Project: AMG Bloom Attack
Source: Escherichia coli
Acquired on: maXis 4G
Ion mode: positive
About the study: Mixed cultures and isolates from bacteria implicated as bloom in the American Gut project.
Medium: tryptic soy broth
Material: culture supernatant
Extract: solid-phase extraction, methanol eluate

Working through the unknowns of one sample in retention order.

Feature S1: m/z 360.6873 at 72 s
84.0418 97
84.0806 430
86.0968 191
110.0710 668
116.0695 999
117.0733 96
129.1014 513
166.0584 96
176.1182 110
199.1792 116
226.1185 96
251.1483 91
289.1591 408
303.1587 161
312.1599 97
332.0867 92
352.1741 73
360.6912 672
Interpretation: Low-mass fragments fit 116.0695 C5H10NO2+, 86.0968 C5H12N+, 84.0806 C5H10N+. Possible markers: 86.0968 (leucine or isoleucine immonium), 84.0806 (lysine or pipecolate immonium). No formula scored well. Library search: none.

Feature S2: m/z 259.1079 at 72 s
84.0430 244 C4H6NO+
85.0456 87
86.0956 409
91.0542 204 C7H7+
110.0699 139
120.0799 999 C8H10N+
121.0851 118
130.0612 187
132.0798 156 C9H10N+
146.0585 183 C9H8NO+
156.0796 170 C11H10N+
175.0716 97
175.0887 105
188.0704 404 C11H10NO2+ (loss of C3H5NO)
203.0786 158
215.1234 140
231.1136 437 C13H15N2O2+ (loss of CO)
245.0923 301 C13H13N2O3+ (loss of CH2)
Interpretation: Best ion formula, uncertain: C14H15N2O3+. Confidence 0.64.

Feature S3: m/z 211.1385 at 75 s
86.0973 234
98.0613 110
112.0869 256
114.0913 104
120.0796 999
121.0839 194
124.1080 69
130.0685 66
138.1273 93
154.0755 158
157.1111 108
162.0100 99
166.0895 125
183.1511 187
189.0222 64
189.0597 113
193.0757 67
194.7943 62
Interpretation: No formula scored well. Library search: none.

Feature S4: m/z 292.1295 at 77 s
86.0947 100 C5H12N+
115.0517 107
118.0660 94 C8H8N+
120.0790 129 C8H10N+
130.0628 197
132.0771 111 C4H10N3O2+
144.0828 85
146.0600 278 C9H8NO+
159.0903 98 C10H11N2+
170.0573 90
188.0719 999 C11H10NO2+
189.0715 110
201.1038 69 C12H13N2O+ (loss of C2H5NO3)
205.0974 458 C11H13N2O2+ (loss of C3H5NO2)
206.0982 71
246.1238 181 C13H16N3O2+ (loss of CH2O2)
247.1038 93
292.1285 333 C14H18N3O4+ precursor
Interpretation: [M+H]+ of C14H17N3O4; probably NC(CO)C(=O)NC(Cc1c[nH]c2ccccc12)C(=O)O or a near isomer. Likely class: Carboxylic acids and derivatives. Confidence 0.72.
Structure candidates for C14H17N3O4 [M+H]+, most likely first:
  NC(CO)C(=O)NC(Cc1c[nH]c2ccccc12)C(=O)O: 0.72
  NC(COC(=O)C(N)Cc1c[nH]c2ccccc12)C(=O)O: 0.04
  not listed: 0.24

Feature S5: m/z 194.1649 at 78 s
105.0691 64 C8H9+ (loss of C3H11N3)
106.0736 80
121.0750 139 C7H9N2+ (loss of C4H11N)
122.0835 227
133.0763 45
135.0904 86 C8H11N2+ (loss of C3H9N)
139.0869 141
177.1040 75
177.1381 999 C11H17N2+ (loss of NH3)
178.1405 114
194.1654 727 C11H20N3+ precursor
Interpretation: Ion C11H20N3+, likely [M+H]+ of C11H19N3; structure open. A better scan would help confirm this. Confidence 0.87.

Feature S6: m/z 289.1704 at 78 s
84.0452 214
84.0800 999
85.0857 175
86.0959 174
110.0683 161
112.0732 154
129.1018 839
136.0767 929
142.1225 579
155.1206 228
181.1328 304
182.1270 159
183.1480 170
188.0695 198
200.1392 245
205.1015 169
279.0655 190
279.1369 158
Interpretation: Low-mass fragments fit 86.0959 C5H12N+, 84.0800 C5H10N+, 84.0452 C4H6NO+. Possible markers: 86.0959 (leucine or isoleucine immonium), 84.0800 (lysine or pipecolate immonium), 84.0452 (glutamate or glutamine fragment). No formula scored well. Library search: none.

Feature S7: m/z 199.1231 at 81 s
77.0356 61
79.0531 84 C6H7+
84.0904 61
95.0597 61 C5H7N2+
97.0064 52
105.0690 999 C8H9+ (loss of C5H6N2)
105.9202 54
121.0200 66
126.0431 64
127.0324 79
134.0841 59
154.0620 102
164.0499 54
165.0998 73
168.1790 75
175.1248 111
195.0650 61
199.1236 416 C13H15N2+ precursor
Interpretation: Ion C13H15N2+, likely [M+H]+ of C13H14N2; structure open. Confidence 0.84.
Structure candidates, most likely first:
  1-[(3-methylphenyl)methyl]pyridin-1-ium-2-amine, Cc1cccc(C[n+]2ccccc2N)c1 as [M]+: 0.06
  1-[(4-methylphenyl)methyl]pyridin-2-imine, Cc1ccc(Cn2ccccc2=N)cc1 as [M+H]+: 0.06
  not listed: 0.88

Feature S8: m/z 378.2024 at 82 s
91.0528 49 C7H7+
116.0700 720 C5H10NO2+
117.0722 67
119.0491 59 C8H7O+
136.0748 999 C8H10NO+
235.1441 723 C13H19N2O2+
236.1466 131
263.1408 315
279.1333 126 C14H19N2O4+ (loss of C5H9NO)
Interpretation: Tentatively Tyr-Val-Pro, CC(C)C(NC(=O)C(N)Cc1ccc(O)cc1)C(=O)N1CCCC1C(=O)O or a related isomer (C19H27N3O5, [M+H]+). Likely class: Carboxylic acids and derivatives. Confidence 0.52.
Structure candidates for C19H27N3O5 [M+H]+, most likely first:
  Val-Tyr-Pro, CC(C)C(N)C(=O)NC(Cc1ccc(O)cc1)C(=O)N1CCCC1C(=O)O: 0.27
  Tyr-Val-Pro, CC(C)C(NC(=O)C(N)Cc1ccc(O)cc1)C(=O)N1CCCC1C(=O)O: 0.20
  not listed: 0.53

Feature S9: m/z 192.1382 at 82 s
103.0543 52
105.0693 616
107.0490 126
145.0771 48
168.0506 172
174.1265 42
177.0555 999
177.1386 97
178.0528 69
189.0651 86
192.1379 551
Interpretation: The ion is C12H18NO+. A better scan would help confirm this.

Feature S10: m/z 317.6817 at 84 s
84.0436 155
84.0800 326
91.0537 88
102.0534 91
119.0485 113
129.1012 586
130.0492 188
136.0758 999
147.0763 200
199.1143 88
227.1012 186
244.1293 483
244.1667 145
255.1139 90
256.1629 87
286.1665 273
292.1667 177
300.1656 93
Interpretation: Low-mass fragments fit 102.0534 C4H8NO2+, 84.0800 C5H10N+. Possible markers: 84.0800 (lysine or pipecolate immonium). No formula scored well. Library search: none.

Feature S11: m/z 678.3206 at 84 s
147.0762 59 C5H11N2O3+
165.0778 76 C7H9N4O+
189.0774 75 C9H9N4O+
190.0615 175 C9H8N3O2+
193.0718 72
217.0721 91
235.0827 597
236.0859 60
244.1288 301
294.1187 58
304.1039 349
322.1150 237
389.1949 58
407.2026 52
417.1903 96
435.1991 220
436.2007 73
678.3204 999 C29H44N9O10+ precursor
Interpretation: Best ion formula, uncertain: C29H44N9O10+. Confidence 0.84.

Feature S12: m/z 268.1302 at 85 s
84.0793 118 C5H10N+
95.0588 138 C5H7N2+
110.0699 976 C5H8N3+
111.0736 99
112.0737 108
115.0576 65
117.0797 71
136.0763 108 C8H10NO+
139.0846 67 C7H11N2O+
144.0799 833 C10H10N+
145.0849 68
156.0761 624 C6H10N3O2+
174.1096 76
207.1112 68 C11H15N2O2+ (loss of CH3NO2)
222.1253 624 C11H16N3O2+ (loss of CH2O2)
222.1596 73
240.1326 65 C11H18N3O3+ (loss of CO)
268.1286 999 C12H18N3O4+ precursor
Interpretation: Ion C12H18N3O4+, likely [M+H]+ of C12H17N3O4; structure open. Likely class: Carboxylic acids and derivatives. A better scan would help confirm this. Confidence 0.88.

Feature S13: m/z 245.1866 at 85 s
84.0787 45
86.0960 999 C5H12N+
120.0807 105 C8H10N+
130.0479 43 C5H8NO3+
156.0802 144
230.0854 51
245.1870 79 C12H25N2O3+ precursor
Interpretation: [M+H]+ of C12H24N2O3; probably Leucylleucine, CC(C)CC(N)C(=O)NC(CC(C)C)C(=O)O or a near isomer. Likely class: Carboxylic acids and derivatives. Confidence 0.72.

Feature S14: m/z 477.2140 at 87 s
143.0726 55
144.0803 999 C10H10N+
145.0830 91
217.0972 645 C12H13N2O2+
218.1000 76
Interpretation: Best ion formula, uncertain: C26H29N4O5+. Confidence 0.67.

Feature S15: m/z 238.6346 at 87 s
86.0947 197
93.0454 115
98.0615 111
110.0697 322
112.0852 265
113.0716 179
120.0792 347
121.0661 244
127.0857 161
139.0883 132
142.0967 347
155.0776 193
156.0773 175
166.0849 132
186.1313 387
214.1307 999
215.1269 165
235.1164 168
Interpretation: No formula scored well. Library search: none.

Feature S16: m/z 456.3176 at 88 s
84.0798 245 C5H10N+
86.0956 75 C5H12N+
116.0696 93 C5H10NO2+
129.1013 242 C6H13N2O+
136.0750 142 C8H10NO+
154.0732 64
155.0819 66 C7H11N2O2+
197.1281 588 C10H17N2O2+
197.1655 148 C11H21N2O+
229.1550 185 C11H21N2O3+
261.1234 999
262.1261 120
323.2440 71 C17H31N4O2+
341.2548 387 C17H33N4O3+
342.2608 63
360.6893 125
361.1897 62
456.3181 476 C22H42N5O5+ precursor
Interpretation: Ion C22H42N5O5+, likely [M+H]+ of C22H41N5O5; structure open. Confidence 0.80.

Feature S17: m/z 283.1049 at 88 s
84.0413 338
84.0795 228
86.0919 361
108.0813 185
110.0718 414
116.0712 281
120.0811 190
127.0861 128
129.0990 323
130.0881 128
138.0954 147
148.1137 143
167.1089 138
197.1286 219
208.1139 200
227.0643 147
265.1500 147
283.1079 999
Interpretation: The ion is C14H16N2NaO3+. This ion alone may not settle the call.

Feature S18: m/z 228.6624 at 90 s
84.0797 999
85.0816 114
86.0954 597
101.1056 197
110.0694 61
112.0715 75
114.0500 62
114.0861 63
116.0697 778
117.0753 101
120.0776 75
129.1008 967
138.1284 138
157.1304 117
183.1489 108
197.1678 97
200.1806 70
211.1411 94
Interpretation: No formula scored well. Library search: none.

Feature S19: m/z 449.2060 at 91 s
84.0797 192 C5H10N+
104.0521 476 C4H10NS+
116.0708 402 C5H10NO2+
129.1021 389 C6H13N2O+
130.0860 267 C6H12NO2+
136.0754 503 C8H10NO+
173.0923 206 C7H13N2O3+
175.1079 148 C7H15N2O3+
185.0904 316 C8H13N2O3+
203.1024 362 C8H15N2O4+
244.1294 436 C10H18N3O4+
247.1097 457 C10H19N2O3S+
261.1233 599
286.1643 250 C14H24NO5+
316.1332 360 C13H22N3O4S+
317.6811 889
318.1672 999 C13H24N3O6+
318.6697 268
Interpretation: Best ion formula, uncertain: C18H33N4O7S+. A better scan would help confirm this. Confidence 0.70.
Structure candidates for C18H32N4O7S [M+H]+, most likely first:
  CSCCC(NC(=O)C(NC(=O)C(N)C(C)O)C(C)O)C(=O)N1CCCC1C(=O)O: 0.24
  not listed: 0.76

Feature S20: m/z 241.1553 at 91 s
86.0951 999 C5H12N+
103.0534 135 C8H7+
109.0752 101 C6H9N2+
110.0699 584
116.0692 129 C5H10NO2+
120.0809 126 C8H10N+
121.0836 135
138.0932 98
156.0722 541
162.0986 151
166.0630 473
167.0845 114
194.0600 105
197.1050 123
223.1063 200
223.1493 151
234.1304 188
241.1550 827 C12H21N2O3+ precursor
Interpretation: Best ion formula, uncertain: C12H21N2O3+. A better scan would help confirm this. Confidence 0.78.

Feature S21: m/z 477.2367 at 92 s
110.0688 53
144.0804 108 C10H10N+
150.0538 100 C8H8NO2+
151.0614 121
157.0957 87 C7H13N2O2+
168.0648 85 C8H10NO3+
214.0532 232 C9H12NO3S+
217.0975 95 C12H13N2O2+
229.1540 999 C11H21N2O3+
230.1121 72 C9H16N3O4+
230.1582 156
249.0896 324
250.0930 70
280.0959 54 C9H18N3O5S+
283.1059 243
317.1020 90 C14H21O6S+
413.2408 42
477.2373 51 C20H37N4O7S+ precursor
Interpretation: Ion C20H37N4O7S+, likely [M+H]+ of C20H36N4O7S; structure open. Confidence 0.74.

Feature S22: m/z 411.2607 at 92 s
116.0706 67 C5H10NO2+
129.1022 51 C6H13N2O+
136.0756 43 C8H10NO+
171.1505 54 C9H19N2O+
197.1295 60 C10H17N2O2+
199.1461 74 C15H19+
213.1233 999 C10H17N2O3+
214.1235 104 C14H16NO+
219.1117 44 C12H15N2O2+
280.0974 126
317.6843 41
Interpretation: [M+H]+ of C20H34N4O5; probably CC(C)C(N)C(=O)NC(C(=O)N1CCCC1C(=O)N1CCCC1C(=O)O)C(C)C or a near isomer. Likely class: Polypeptides. Confidence 0.75.
Structure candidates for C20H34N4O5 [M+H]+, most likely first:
  CC(C)C(N)C(=O)NC(C(=O)N1CCCC1C(=O)N1CCCC1C(=O)O)C(C)C: 0.75
  not listed: 0.25

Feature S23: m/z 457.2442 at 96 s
107.0480 49 C7H7O+
136.0749 136 C8H10NO+
154.0730 49
155.0809 69 C7H11N2O2+
197.1286 415 C10H17N2O2+
198.1313 51
261.1235 999 C14H17N2O3+
262.1261 150
360.6890 80
Interpretation: Tentatively Mabetailiamide, CC(C)C1NC(=O)C2CCCN2C(=O)C(Cc2ccc(O)cc2)NC(=O)C2CCCN2C1=O or a related isomer (C24H32N4O5, [M+H]+). Likely class: Carboxylic acids and derivatives. Confidence 0.60.
Structure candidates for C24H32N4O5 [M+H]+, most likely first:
  Mabetailiamide, CC(C)C1NC(=O)C2CCCN2C(=O)C(Cc2ccc(O)cc2)NC(=O)C2CCCN2C1=O: 0.60
  not listed: 0.40

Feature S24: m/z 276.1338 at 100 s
84.0427 164 C4H6NO+
84.0793 60 C5H10N+
91.0553 94 C7H7+
120.0803 999 C8H10N+
130.0651 828 C9H8N+
131.0667 199
132.0786 91
156.0747 93 C6H10N3O2+
186.0912 74 C12H12NO+ (loss of C2H6N2O2)
188.0670 72
197.1344 74
200.0539 59
215.1427 60
231.1145 595 C13H15N2O2+ (loss of CH3NO)
232.1118 115
259.0754 96
259.1089 837 C14H15N2O3+ (loss of NH3)
260.1100 175
Interpretation: [M+H]+ of C14H17N3O3; probably Cyclo(S-Phe-S-Gln), NC(=O)CCC1NC(=O)C(Cc2ccccc2)NC1=O or a near isomer. Likely class: Carboxylic acids and derivatives. Confidence 0.72.
Structure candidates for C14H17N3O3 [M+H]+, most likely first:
  Cyclo(S-Phe-S-Gln), NC(=O)CCC1NC(=O)C(Cc2ccccc2)NC1=O: 0.72
  not listed: 0.28

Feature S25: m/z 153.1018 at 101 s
85.0779 27
100.0063 48
107.0641 27
108.0806 30 C7H10N+ (loss of CH3NO)
109.0812 26
113.0726 51
113.9638 23
120.0663 100
121.0900 33
122.0810 84
123.0631 21
123.0915 227 C7H11N2+ (loss of CH2O)
124.0749 32 C7H10NO+ (loss of CH3N)
131.0382 21
134.0603 45
135.0900 335 C8H11N2+ (loss of H2O)
137.0736 24
153.1017 999 C8H13N2O+ precursor
Interpretation: Ion C8H13N2O+, likely [M+H]+ of C8H12N2O; structure open. Likely class: Diazines. A better scan would help confirm this. Confidence 0.93.
Structure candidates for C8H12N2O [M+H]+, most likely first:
  2-(3,6-dimethylpyrazin-2-yl)ethanol, Cc1cnc(C)c(CCO)n1: 0.18
  Cc1cnc(CCO)c(C)n1 (in silico): 0.05
  2-(5,6-dimethylpyrazin-2-yl)ethanol, Cc1ncc(CCO)nc1C: 0.03
  not listed: 0.74
